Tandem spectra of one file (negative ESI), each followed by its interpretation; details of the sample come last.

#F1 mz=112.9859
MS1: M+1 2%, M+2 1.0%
64.0804 139
68.9958 999 CF3- loss of CO2
96.8913 170
Annotation?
Tentatively Trifluoroacetic acid, O=C(O)C(F)(F)F (C2HF3O2, [M-H]-). (p = 0.60). Elutes at 211 s. Collision energy 40.
Ranked candidates for C2HF3O2 [M-H]-: Trifluoroacetic acid, O=C(O)C(F)(F)F (0.60) | 2,2-difluoro-2-hydroxyacetyl fluoride, O=C(F)C(O)(F)F (0.09) | 3,3,4-trifluorodioxetane, FC1OOC1(F)F (0.04) | something else (0.27)

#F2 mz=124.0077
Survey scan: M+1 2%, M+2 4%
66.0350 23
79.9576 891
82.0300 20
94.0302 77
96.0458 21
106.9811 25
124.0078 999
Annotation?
Tentatively Taurine, NCCS(=O)(=O)O (C2H7NO3S, [M-H]-). Likely class: Organic sulfonic acids and derivatives. (p = 0.69). Elutes at 208 s. Collision energy 40.
Ranked candidates for C2H7NO3S [M-H]-: Taurine, NCCS(=O)(=O)O (0.69) | something else (0.31)

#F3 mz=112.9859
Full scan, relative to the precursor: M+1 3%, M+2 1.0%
68.9959 999 CF3- loss of CO2
79.9577 160
Annotation?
Likely formula C2HF3O2 ([M-H]-, ion C2F3O2-). A better scan would help confirm this. (p = 0.91). Elutes at 194 s. Collision energy 40.
Ranked candidates for C2HF3O2 [M-H]-: Trifluoroacetic acid, O=C(O)C(F)(F)F (0.27) | 2,2-difluoro-2-hydroxyacetyl fluoride, O=C(F)C(O)(F)F (0.05) | something else (0.68)

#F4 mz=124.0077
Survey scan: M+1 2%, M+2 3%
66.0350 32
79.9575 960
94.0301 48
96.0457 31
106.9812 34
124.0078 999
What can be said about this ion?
Tentatively Taurine, NCCS(=O)(=O)O (C2H7NO3S, [M-H]-). (p = 0.69). Elutes at 205 s. Collision energy 40.
Ranked candidates for C2H7NO3S [M-H]-: Taurine, NCCS(=O)(=O)O (0.69) | something else (0.31)

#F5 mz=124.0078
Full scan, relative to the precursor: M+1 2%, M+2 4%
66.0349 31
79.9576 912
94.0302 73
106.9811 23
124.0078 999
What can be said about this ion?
Tentatively Taurine, NCCS(=O)(=O)O (C2H7NO3S, [M-H]-). (p = 0.69). Elutes at 198 s. Collision energy 40.
Ranked candidates for C2H7NO3S [M-H]-: Taurine, NCCS(=O)(=O)O (0.69) | something else (0.31)

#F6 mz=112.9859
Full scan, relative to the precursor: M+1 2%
68.9958 999 CF3- loss of CO2
74.9548 160
77.9914 175
79.9574 189
93.0122 188
97.0706 179
Annotation?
Tentatively Trifluoroacetic acid, O=C(O)C(F)(F)F (C2HF3O2, [M-H]-). Likely class: Carboxylic acids and derivatives. (p = 0.51). Elutes at 204 s. Collision energy 40.
Ranked candidates for C2HF3O2 [M-H]-: Trifluoroacetic acid, O=C(O)C(F)(F)F (0.51) | 2,2-difluoro-2-hydroxyacetyl fluoride, O=C(F)C(O)(F)F (0.11) | 3,3,4-trifluorodioxetane, FC1OOC1(F)F (0.04) | something else (0.34)

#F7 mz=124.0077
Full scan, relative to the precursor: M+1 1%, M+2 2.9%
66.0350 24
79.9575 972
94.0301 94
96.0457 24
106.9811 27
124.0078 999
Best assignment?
Tentatively Taurine, NCCS(=O)(=O)O (C2H7NO3S, [M-H]-). Likely class: Organic sulfonic acids and derivatives. (p = 0.69). Elutes at 191 s. Collision energy 40.
Ranked candidates for C2H7NO3S [M-H]-: Taurine, NCCS(=O)(=O)O (0.69) | something else (0.31)

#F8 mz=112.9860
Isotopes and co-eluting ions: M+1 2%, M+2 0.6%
68.9959 999 CF3- loss of CO2
71.9703 205
85.0298 318
What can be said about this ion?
Tentatively Trifluoroacetic acid, O=C(O)C(F)(F)F (C2HF3O2, [M-H]-). Likely class: Carboxylic acids and derivatives. (p = 0.60). Elutes at 197 s. Collision energy 40.
Ranked candidates for C2HF3O2 [M-H]-: Trifluoroacetic acid, O=C(O)C(F)(F)F (0.60) | 2,2-difluoro-2-hydroxyacetyl fluoride, O=C(F)C(O)(F)F (0.08) | 3,3,4-trifluorodioxetane, FC1OOC1(F)F (0.04) | something else (0.28)

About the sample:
Source: Homo sapiens
Mass spectrometer: Thermo Q Exactive HF-X Orbitrap
Treatment: untreated control
Material: monocytes (cultured cells)
Method: reversed phase C18, negative mode
Run details: sample source: Cultured cells; chromatography: Reversed phase; ACQUITY UPLC BEH C18 (100 x 2.1mm,1.7um)
Title: Lactate activates trained immunity by fueling the tricarboxylic acid cycle and regulating histone lactylation
